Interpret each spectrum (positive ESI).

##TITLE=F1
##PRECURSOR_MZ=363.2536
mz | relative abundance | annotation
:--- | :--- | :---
105.070 | 8 | C8H9+
121.103 | 15 | C9H13+
129.070 | 9 | C10H9+
131.091 | 17 | 
133.102 | 22 | C10H13+
143.086 | 9 | C11H11+
145.103 | 23 | C11H13+
147.081 | 17 | C10H11O+
147.113 | 13 | 
159.121 | 26 | 
161.133 | 20 | C12H17+
169.089 | 19 | 
173.135 | 22 | C13H17+
197.136 | 13 | 
199.152 | 11 | 
223.148 | 8 | 
243.129 | 11 | 
253.198 | 26 | C19H25+
254.201 | 19 | 
267.180 | 11 | 
271.181 | 8 | 
271.204 | 25 | 
273.181 | 10 | 
281.233 | 12 | 
282.229 | 13 | 
299.237 | 34 | C21H31O+ (CH2O2 + H2O lost)
300.243 | 13 | 
309.235 | 10 | 
327.233 | 76 | C22H31O2+ (2 H2O lost)
328.239 | 24 | 
329.239 | 10 | 
344.229 | 10 | 
345.245 | 100 | C22H33O3+ (H2O lost)
346.246 | 27 | 
361.234 | 8 | 
363.257 | 76 | C22H35O4+ precursor
Call: C22H35O4+; most likely C22H34O4 as [M+H]+. No structure assigned. Class: Steroids and steroid derivatives. Estimated probability 0.81. It comes off at 274 s.
Possible structures (probability): CC1C(=O)OC2CC3C4CCC5CC(O)C(O)CC5(C)C4CCC3(C)C21 as [M+H]+, p=7%; Dinorhyocholic acid, CC(C(=O)O)C1CCC2C3C(O)C(O)C4CC(O)CCC4(C)C3CCC12C as [M+H-H2O]+, p=7%; not listed, p=86%

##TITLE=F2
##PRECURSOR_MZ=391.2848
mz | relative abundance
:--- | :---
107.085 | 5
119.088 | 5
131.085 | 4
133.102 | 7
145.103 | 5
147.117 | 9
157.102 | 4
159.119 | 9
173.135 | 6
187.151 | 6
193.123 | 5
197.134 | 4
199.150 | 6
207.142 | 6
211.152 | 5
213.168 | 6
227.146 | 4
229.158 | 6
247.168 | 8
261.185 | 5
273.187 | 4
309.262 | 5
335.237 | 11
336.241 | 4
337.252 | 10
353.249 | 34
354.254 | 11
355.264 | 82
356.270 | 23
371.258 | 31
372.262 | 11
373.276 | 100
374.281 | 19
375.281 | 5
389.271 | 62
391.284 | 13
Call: The ion is C24H39O4+. It comes off at 298 s.

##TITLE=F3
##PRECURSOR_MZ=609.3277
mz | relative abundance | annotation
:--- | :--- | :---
87.044 | 6 | C4H7O2+
89.059 | 13 | 
124.042 | 3 | 
124.078 | 8 | 
133.087 | 15 | 
155.099 | 4 | 
162.091 | 3 | 
164.072 | 6 | C9H10NO2+
177.116 | 14 | 
180.104 | 100 | C10H14NO2+
181.106 | 12 | 
182.086 | 5 | 
199.128 | 4 | 
221.144 | 6 | 
287.140 | 5 | C16H19N2O3+
303.172 | 56 | C17H23N2O3+
304.176 | 13 | 
305.188 | 7 | C17H25N2O3+
484.247 | 6 | 
486.258 | 3 | 
607.316 | 3 | 
609.330 | 15 | C33H45N4O7+ precursor
Call: C33H45N4O7+; most likely C33H44N4O7 as [M+H]+. No structure assigned. Class: Tetrapyrroles and derivatives. Estimated probability 0.82. It comes off at 288 s.
Possible structures for C33H44N4O7 [M+H]+ (probability): CCC1=C(C)C(Cc2[nH]c(Cc3[nH]c(CC4NC(=O)C(C)=C4CCO)c(C)c3CCC(=O)O)c(CCC(=O)O)c2C)NC1=O, p=30%; CC=C1C(=O)NC(Cc2[nH]c(Cc3[nH]c(=CC4NC(=O)C(C)C4CC)c(=CO)c3CCC(=O)O)c(CCC(=O)O)c2C)C1C, p=4%; CCC1C(=O)NC(Cc2[nH]c(Cc3[nH]c(C=C4NC(=O)C(C)C4CC)c(C)c3CCC(=O)O)c(CCC(=O)O)c2C)C1=CO, p=4%; not listed, p=62%

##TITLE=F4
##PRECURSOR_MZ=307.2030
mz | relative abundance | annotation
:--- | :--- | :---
95.084 | 8 | 
105.067 | 6 | C3H9N2O2+
109.106 | 8 | 
122.098 | 36 | C8H12N+
127.038 | 6 | 
127.095 | 7 | 
128.097 | 7 | 
132.079 | 6 | 
136.077 | 6 | C8H10NO+
144.090 | 9 | 
159.038 | 7 | 
161.135 | 6 | 
165.108 | 7 | 
174.131 | 5 | 
177.134 | 11 | 
179.134 | 9 | 
179.180 | 7 | C13H23+
182.119 | 100 | C10H16NO2+
183.120 | 16 | 
192.057 | 6 | 
203.186 | 7 | 
210.081 | 7 | 
227.180 | 7 | 
232.122 | 8 | 
235.163 | 6 | 
236.257 | 6 | 
247.182 | 17 | C15H23N2O+ (C2H4O2 lost)
251.106 | 6 | 
251.200 | 8 | C16H27O2+ (CN2O lost)
267.187 | 7 | 
274.164 | 7 | 
277.057 | 7 | 
290.213 | 46 | 
291.216 | 7 | 
294.097 | 8 | 
307.204 | 85 | C17H27N2O3+ precursor
Call: Best ion formula, uncertain: C17H27N2O3+. A better scan would help confirm this. Estimated probability 0.84. It comes off at 269 s.

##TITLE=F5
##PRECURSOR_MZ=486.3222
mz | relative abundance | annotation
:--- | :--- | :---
80.054 | 18 | 
87.045 | 6 | C4H7O2+
89.059 | 86 | 
102.068 | 34 | 
124.081 | 32 | 
133.087 | 73 | 
134.092 | 6 | 
145.102 | 6 | C11H13+
146.096 | 24 | C10H12N+
155.102 | 16 | 
159.115 | 7 | 
166.093 | 6 | 
168.110 | 13 | 
175.096 | 7 | C8H15O4+
177.115 | 55 | 
178.115 | 7 | 
188.102 | 5 | 
199.125 | 12 | 
211.151 | 5 | C16H19+
213.169 | 5 | 
221.142 | 18 | 
234.148 | 6 | 
265.171 | 10 | 
295.208 | 5 | C21H27O+
313.216 | 5 | C21H29O2+
327.203 | 5 | 
337.259 | 5 | 
355.264 | 100 | C24H35O2+
356.265 | 15 | 
371.249 | 6 | 
373.276 | 55 | C24H37O3+
374.274 | 9 | C23H36NO3+
391.278 | 5 | 
483.290 | 5 | 
484.332 | 6 | 
486.324 | 78 | C29H44NO5+ precursor
Call: Best ion formula, uncertain: C29H44NO5+. A better scan would help confirm this. Estimated probability 0.90. It comes off at 288 s.

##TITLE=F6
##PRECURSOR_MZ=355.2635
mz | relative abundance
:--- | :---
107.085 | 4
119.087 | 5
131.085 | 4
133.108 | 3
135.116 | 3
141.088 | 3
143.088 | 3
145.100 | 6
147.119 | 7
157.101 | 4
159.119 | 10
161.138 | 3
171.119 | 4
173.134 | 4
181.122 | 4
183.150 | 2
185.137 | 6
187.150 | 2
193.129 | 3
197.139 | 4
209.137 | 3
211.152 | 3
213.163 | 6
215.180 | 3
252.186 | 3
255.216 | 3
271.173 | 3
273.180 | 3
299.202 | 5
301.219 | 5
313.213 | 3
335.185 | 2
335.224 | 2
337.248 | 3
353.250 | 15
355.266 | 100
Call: Best ion formula, uncertain: C24H35O2+. It comes off at 276 s.

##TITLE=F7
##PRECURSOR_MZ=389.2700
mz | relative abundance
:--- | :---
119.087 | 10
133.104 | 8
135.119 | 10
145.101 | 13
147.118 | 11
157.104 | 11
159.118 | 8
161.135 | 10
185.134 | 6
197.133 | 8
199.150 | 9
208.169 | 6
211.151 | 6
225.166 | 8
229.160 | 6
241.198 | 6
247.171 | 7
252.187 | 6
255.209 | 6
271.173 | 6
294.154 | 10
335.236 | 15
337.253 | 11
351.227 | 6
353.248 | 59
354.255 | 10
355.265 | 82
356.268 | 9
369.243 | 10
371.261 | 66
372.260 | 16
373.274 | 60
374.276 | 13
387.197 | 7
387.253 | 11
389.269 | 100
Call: The ion is C24H37O4+. It comes off at 302 s.

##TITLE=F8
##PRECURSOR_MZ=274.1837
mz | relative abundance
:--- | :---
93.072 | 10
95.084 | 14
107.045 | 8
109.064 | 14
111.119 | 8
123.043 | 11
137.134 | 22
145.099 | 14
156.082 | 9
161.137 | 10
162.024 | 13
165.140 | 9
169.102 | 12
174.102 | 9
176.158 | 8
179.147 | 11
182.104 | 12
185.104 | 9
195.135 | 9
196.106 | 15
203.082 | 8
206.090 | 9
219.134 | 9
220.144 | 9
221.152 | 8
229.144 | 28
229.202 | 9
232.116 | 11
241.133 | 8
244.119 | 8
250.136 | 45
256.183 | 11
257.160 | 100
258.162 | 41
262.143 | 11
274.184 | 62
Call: Small ions: 156.082 C11H10N+, 137.134 C10H17+, 111.119 C8H15+. It comes off at 300 s.

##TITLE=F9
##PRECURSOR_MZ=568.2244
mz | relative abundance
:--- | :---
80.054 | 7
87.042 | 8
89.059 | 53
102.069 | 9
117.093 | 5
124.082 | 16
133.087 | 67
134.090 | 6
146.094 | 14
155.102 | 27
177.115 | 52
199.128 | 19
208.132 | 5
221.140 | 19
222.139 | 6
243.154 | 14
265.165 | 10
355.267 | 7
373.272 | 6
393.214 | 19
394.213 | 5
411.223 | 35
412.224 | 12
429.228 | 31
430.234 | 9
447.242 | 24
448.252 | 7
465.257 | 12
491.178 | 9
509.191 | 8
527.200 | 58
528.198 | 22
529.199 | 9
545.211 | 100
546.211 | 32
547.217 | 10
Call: Small ions: 117.093 C6H13O2+, 89.059 C4H9O2+. It comes off at 282 s.

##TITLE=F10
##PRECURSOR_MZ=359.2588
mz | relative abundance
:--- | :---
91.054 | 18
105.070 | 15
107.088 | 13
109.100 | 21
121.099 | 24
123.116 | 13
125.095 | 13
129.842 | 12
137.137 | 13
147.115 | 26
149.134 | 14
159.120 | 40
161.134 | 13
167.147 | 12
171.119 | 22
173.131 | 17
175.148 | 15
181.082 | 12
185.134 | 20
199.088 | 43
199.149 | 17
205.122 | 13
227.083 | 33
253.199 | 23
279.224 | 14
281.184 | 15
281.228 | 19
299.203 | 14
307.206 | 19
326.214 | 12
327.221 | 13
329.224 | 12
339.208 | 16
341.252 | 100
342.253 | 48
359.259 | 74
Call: The ion is C23H35O3+. It comes off at 272 s.

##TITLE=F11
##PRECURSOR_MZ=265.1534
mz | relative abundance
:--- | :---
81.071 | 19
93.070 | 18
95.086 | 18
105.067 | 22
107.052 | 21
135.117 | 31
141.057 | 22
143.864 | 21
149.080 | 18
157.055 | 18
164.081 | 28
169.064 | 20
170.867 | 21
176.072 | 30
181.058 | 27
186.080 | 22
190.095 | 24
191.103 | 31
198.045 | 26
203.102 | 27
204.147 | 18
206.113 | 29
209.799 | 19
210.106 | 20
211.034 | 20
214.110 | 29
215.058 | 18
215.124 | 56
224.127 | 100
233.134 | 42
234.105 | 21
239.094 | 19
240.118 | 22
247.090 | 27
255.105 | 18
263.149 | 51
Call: Small ions: 95.086 C7H11+, 81.071 C6H9+. It comes off at 300 s.

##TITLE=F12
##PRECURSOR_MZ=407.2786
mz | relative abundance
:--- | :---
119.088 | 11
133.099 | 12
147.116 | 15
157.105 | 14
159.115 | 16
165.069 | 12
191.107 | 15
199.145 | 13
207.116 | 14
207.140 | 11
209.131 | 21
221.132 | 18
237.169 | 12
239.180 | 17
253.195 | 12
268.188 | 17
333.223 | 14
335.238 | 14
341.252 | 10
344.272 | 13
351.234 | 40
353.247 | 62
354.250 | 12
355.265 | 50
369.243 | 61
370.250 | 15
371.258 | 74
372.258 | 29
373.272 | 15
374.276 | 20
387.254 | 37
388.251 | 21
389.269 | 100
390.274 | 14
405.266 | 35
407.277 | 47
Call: C24H39O5+; most likely C24H38O5 as [M+H]+. No structure assigned. It comes off at 284 s.

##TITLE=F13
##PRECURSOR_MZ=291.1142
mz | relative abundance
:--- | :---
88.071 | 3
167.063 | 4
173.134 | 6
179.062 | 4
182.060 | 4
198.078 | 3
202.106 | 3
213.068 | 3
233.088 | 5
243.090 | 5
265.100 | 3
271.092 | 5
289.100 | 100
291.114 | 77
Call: Best ion formula, uncertain: C18H15N2O2+. A better scan would help confirm this. It comes off at 289 s.

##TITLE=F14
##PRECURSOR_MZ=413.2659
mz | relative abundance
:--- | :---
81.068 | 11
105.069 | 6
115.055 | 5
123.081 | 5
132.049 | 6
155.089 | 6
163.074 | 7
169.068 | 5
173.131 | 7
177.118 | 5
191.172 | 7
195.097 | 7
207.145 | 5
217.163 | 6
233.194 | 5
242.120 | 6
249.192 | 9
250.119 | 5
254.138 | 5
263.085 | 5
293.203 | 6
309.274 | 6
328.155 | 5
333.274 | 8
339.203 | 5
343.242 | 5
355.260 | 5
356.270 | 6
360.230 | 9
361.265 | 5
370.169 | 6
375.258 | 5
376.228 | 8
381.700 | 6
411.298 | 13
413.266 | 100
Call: Best ion formula, uncertain: C24H38NaO4+. A better scan would help confirm this. It comes off at 291 s.

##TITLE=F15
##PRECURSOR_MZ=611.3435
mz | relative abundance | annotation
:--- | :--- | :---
124.079 | 5 | 
126.057 | 3 | 
133.087 | 3 | 
138.091 | 3 | 
180.103 | 100 | C10H14NO2+
181.107 | 18 | 
182.083 | 6 | C9H12NO3+
288.148 | 3 | 
303.172 | 45 | C17H23N2O3+
304.181 | 7 | C20H22N3+
305.188 | 7 | C17H25N2O3+
361.178 | 4 | 
393.219 | 3 | 
411.224 | 3 | 
447.225 | 3 | 
485.238 | 3 | 
527.195 | 4 | 
545.209 | 4 | 
563.237 | 3 | 
609.327 | 9 | 
611.342 | 12 | C33H47N4O7+ precursor
Call: C33H47N4O7+; most likely C33H46N4O7 as [M+H]+. No structure assigned. Class: Tetrapyrroles and derivatives. Estimated probability 0.81. It comes off at 291 s.

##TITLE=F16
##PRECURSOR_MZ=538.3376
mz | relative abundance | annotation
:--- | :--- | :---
121.101 | 7 | C9H13+
130.049 | 17 | C5H8NO3+
132.100 | 8 | 
133.103 | 9 | C10H13+
148.062 | 27 | C5H10NO4+
169.101 | 8 | C13H13+
183.116 | 11 | 
199.147 | 11 | 
209.132 | 17 | C16H17+
213.161 | 11 | 
215.179 | 10 | C16H23+
227.143 | 16 | C16H19O+
230.105 | 8 | C10H16NO5+
231.137 | 7 | 
237.166 | 7 | C18H21+
241.197 | 7 | C18H25+
253.197 | 8 | C19H25+
295.238 | 7 | 
296.241 | 7 | C21H30N+
319.237 | 13 | 
320.245 | 7 | C16H34NO5+
337.254 | 58 | 
355.266 | 25 | C24H35O2+
448.245 | 10 | 
484.306 | 100 | 
485.304 | 18 | 
487.277 | 7 | 
502.313 | 48 | 
503.327 | 15 | 
520.329 | 56 | C29H46NO7+ (H2O lost)
521.327 | 12 | 
535.358 | 15 | 
536.290 | 9 | 
536.330 | 9 | 
536.372 | 12 | 
538.332 | 36 | 
Call: Likely Glu-CA, CC(CCC(=O)NC(CCC(=O)O)C(=O)O)C1CCC2C3C(O)CC4CC(O)CCC4(C)C3CC(O)C12C or a close isomer (C29H47NO8, [M+H]+). Class: Steroids and steroid derivatives. Estimated probability 0.80. It comes off at 301 s.
Possible structures for C29H47NO8 [M+H]+ (probability): Glu-CA, CC(CCC(=O)NC(CCC(=O)O)C(=O)O)C1CCC2C3C(O)CC4CC(O)CCC4(C)C3CC(O)C12C, p=19%; not listed, p=81%

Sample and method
Source: Mus musculus
Mass spectrometer: maXis
Preparation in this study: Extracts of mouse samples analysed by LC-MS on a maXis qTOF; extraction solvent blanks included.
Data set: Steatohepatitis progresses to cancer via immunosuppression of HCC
